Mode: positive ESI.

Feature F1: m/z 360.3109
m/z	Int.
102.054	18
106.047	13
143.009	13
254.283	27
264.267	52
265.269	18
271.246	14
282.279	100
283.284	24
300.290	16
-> A weak lead: Cer 20:0;O3, C20H41NO4, [M+H]+. RT 6.9 min.

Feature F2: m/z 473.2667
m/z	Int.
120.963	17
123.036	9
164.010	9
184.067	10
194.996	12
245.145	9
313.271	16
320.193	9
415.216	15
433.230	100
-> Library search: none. No confident formula. RT 6.7 min.

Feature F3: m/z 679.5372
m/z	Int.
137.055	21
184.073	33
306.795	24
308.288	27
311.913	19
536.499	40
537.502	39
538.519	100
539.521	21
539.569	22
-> Best ion formula, uncertain: C36H76N2O7P+. The call may need more than this one scan. RT 7.9 min.

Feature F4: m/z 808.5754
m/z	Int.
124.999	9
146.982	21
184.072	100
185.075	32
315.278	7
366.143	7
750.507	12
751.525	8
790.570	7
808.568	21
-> [M+H]+ of C42H82NO11P; a weak lead is CCCCCCCCCCCCCCCC(=O)OCC(COP(=O)([O-])OCC[N+](C)(C)C)OC(=O)CCCCCCCC1OOC(CCCCCCCC)O1 or something close to it. Class: Glycerophospholipids. This scan alone may not settle the call. RT 7.8 min.
Ranked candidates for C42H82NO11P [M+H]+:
  CCCCCCCCCCCCCCCC(=O)OCC(COP(=O)([O-])OCC[N+](C)(C)C)OC(=O)CCCCCCCC1OOC(CCCCCCCC)O1 52%
  not listed 48%

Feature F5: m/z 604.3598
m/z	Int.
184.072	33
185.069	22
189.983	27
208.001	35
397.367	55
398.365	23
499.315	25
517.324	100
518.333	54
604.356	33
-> Best ion formula, uncertain: C28H56NNaO9P+. This ion alone may not settle the call. RT 8.8 min.

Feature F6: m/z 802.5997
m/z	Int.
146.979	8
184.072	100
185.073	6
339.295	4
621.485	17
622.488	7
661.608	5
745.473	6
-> Likely the lipid PC 36:2;O (C44H84NO9P, [M+H]+). This scan alone may not settle the call. RT 9.2 min.

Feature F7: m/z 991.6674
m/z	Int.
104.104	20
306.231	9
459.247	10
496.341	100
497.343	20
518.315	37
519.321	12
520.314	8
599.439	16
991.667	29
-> Ion formula C48H101N2O14P2+; adduct and structure open. This scan alone may not settle the call. RT 6.7 min.

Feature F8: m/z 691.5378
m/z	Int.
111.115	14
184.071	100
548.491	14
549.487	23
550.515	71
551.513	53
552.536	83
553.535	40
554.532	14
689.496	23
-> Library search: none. Ranked ion formulas (unconfirmed): C37H76N2O7P+ (77% of fragment height). Losses from the precursor: C2H8NO4P to 550.515. Low-mass fragments fit 111.115 C8H15+. RT 9.2 min.

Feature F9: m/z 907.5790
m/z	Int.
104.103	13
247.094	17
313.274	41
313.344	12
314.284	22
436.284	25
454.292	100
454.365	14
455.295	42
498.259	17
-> Best ion formula, uncertain: C42H89N2O14P2+. This scan alone may not settle the call. RT 6.7 min.

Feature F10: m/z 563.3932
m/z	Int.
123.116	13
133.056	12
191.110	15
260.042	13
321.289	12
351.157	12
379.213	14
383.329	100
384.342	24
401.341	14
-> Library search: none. No confident formula. Losses from the precursor: C6H10O5 to 401.341, C6H12O6 to 383.329. RT 7.8 min.

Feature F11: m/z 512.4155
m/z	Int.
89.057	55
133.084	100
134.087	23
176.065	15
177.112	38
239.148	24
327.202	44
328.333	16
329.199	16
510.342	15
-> Best ion formula, uncertain: C26H58NO8+. Some main peaks are unassigned, so the spectrum may be mixed. RT 7.5 min.

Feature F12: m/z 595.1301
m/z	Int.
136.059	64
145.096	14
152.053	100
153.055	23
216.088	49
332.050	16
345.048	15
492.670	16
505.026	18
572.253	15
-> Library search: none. No confident formula. Low-mass fragments fit 145.096 C6H13N2O2+. RT 2.8 min.

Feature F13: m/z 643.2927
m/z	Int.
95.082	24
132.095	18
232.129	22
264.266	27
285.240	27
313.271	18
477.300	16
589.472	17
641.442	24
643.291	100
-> C33H50NaO7P2+; most likely C33H50O7P2 as [M+Na]+. No structure assigned. This ion alone may not settle the call. RT 9.8 min.

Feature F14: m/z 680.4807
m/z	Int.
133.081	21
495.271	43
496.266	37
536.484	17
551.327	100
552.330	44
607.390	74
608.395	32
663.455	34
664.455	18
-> Likely Tris(2,4-di-tert-butylphenyl)phosphate, CC(C)(C)c1ccc(OP(=O)(Oc2ccc(C(C)(C)C)cc2C(C)(C)C)Oc2ccc(C(C)(C)C)cc2C(C)(C)C)c(C(C)(C)C)c1 (C42H63O4P, [M+NH4]+). Class: Organic phosphoric acids and derivatives. This scan alone may not settle the call. RT 9.4 min.
Ranked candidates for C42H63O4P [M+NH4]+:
  Tris(2,4-di-tert-butylphenyl)phosphate, CC(C)(C)c1ccc(OP(=O)(Oc2ccc(C(C)(C)C)cc2C(C)(C)C)Oc2ccc(C(C)(C)C)cc2C(C)(C)C)c(C(C)(C)C)c1 78%
  not listed 22%

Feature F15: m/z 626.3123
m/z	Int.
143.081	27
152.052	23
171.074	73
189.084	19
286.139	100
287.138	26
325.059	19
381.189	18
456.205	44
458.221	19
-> Best ion formula, uncertain: C27H44N7O10+. The call may need more than this one scan. RT 2.9 min.
Ranked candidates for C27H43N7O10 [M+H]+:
  CC(C)C(N)C(=O)NCC(=O)N1CCCC1C(=O)N1CC(O)CC1C(=O)NCC(=O)N1CCCC1C(=O)NC(CO)C(=O)O (in silico) 10%
  not listed 90%

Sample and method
Source given for the study: Homo sapiens
MS platform: maXis
Preparation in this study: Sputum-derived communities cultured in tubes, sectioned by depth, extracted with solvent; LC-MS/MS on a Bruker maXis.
Treatment: untreated
Material: sputum culture section
Title: 3D WinCF Tubes
